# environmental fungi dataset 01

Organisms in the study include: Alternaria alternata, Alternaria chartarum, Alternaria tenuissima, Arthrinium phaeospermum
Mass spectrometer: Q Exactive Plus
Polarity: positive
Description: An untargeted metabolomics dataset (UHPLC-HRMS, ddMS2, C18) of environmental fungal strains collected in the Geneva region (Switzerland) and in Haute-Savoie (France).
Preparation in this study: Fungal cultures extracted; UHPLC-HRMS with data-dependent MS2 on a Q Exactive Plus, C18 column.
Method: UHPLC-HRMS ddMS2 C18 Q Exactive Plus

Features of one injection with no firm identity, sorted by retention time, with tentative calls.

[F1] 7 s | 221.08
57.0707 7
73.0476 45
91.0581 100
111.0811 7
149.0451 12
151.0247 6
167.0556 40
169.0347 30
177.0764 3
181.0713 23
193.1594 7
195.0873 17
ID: Low-mass fragments fit 111.0811 C7H11O+. No formula scored well. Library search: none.

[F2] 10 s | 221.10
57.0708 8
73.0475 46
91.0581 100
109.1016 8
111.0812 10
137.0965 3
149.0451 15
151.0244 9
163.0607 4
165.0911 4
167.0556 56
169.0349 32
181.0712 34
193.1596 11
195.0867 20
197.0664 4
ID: Low-mass fragments fit 149.0451 C5H9O5+, 109.1016 C8H13+. No formula scored well. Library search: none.

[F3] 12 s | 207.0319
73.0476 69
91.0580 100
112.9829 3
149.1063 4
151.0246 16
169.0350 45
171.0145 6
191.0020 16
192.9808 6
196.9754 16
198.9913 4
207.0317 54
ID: Reads as metal adduct ion. Estimated probability 0.89.

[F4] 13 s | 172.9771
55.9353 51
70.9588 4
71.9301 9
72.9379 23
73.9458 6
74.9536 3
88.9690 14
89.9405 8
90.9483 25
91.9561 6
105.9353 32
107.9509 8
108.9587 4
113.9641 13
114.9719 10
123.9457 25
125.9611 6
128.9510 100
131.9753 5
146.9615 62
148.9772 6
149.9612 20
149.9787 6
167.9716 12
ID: Reads as inorganic or metal-containing ion. Estimated probability 0.80.

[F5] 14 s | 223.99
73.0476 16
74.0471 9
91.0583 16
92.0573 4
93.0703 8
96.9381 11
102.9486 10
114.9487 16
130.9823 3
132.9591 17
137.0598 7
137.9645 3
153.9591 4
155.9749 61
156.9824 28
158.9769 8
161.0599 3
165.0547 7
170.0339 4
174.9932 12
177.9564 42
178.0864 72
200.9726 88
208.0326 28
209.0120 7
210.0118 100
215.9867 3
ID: Reads as inorganic or metal-containing ion. Estimated probability 0.80.

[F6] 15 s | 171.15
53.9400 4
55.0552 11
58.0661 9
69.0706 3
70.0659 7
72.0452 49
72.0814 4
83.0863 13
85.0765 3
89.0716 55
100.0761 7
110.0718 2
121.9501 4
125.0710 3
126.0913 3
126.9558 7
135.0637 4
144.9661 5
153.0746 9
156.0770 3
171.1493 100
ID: Low-mass fragments fit 100.0761 C5H10NO+, 89.0716 C3H9N2O+, 85.0765 C4H9N2+, 72.0814 C4H10N+. No formula scored well. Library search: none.

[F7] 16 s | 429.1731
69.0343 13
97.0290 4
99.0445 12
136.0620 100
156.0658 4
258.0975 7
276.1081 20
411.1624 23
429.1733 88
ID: Low-mass fragments fit 136.0620 C5H6N5+, 99.0445 C5H7O2+. Possible markers: 136.0620 (protonated adenine). No formula scored well. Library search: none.

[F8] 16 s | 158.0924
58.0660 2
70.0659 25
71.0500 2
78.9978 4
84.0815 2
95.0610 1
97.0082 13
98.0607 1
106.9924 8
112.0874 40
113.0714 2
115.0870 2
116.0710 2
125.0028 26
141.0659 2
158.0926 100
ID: Low-mass fragments fit 141.0659 C6H9N2O2+, 116.0710 C5H10NO2+, 115.0870 C5H11N2O+, 112.0874 C5H10N3+. No formula scored well. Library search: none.
